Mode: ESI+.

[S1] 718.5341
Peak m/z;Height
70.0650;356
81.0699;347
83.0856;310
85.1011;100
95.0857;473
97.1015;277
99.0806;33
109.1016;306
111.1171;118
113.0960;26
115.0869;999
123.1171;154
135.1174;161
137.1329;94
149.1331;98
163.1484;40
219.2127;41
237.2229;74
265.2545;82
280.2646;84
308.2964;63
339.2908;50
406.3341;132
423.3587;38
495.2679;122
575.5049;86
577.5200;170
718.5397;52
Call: Ion formula C39H77NO8P+; adduct and structure open. Class: Glycerophospholipids. Observed at 23.4 min.
Peak assignments: 70.0650: C4H8N+; 81.0699: C6H9+; 83.0856: C6H11+; 85.1011: C6H13+; 95.0857: C7H11+; 97.1015: C7H13+; 109.1016: C8H13+; 111.1171: C8H15+; 123.1171: C9H15+; 137.1329: C10H17+; 149.1331: C11H17+; 280.2646: C18H34NO+; 339.2908: C21H39O3+; 575.5049: C37H67O4+; 577.5200: C37H69O4+; 718.5397: C39H77NO8P+ (precursor)

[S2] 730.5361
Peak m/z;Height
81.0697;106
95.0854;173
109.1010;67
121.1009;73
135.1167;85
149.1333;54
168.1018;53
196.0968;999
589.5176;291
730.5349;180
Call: Likely formula C40H76NO8P ([M+H]+, ion C40H77NO8P+). Class: Glycerophospholipids. Observed at 22.4 min.
Peak assignments: 81.0697: C6H9+; 95.0854: C7H11+; 109.1010: C8H13+; 149.1333: C11H17+; 168.1018: C9H14NO2+; 196.0968: C10H14NO3+; 589.5176: C38H69O4+; 730.5349: C40H77NO8P+ (precursor)

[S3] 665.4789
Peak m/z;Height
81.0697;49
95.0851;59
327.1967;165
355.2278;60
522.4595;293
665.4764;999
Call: Fragments with one fitting formula: 95.0851 C7H11+, 81.0697 C6H9+. Observed at 20.6 min.

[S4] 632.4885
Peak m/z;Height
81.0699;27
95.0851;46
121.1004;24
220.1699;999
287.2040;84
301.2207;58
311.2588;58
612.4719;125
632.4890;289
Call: Tentative formulas, best first: C35H70NO6S+, score 0.24. Observed at 20.2 min.

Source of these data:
Sample origin: Vibrio
Mass spectrometer: impact II
Sample: medium: agar; strain: Ps1-H3; extract: Wet
Title: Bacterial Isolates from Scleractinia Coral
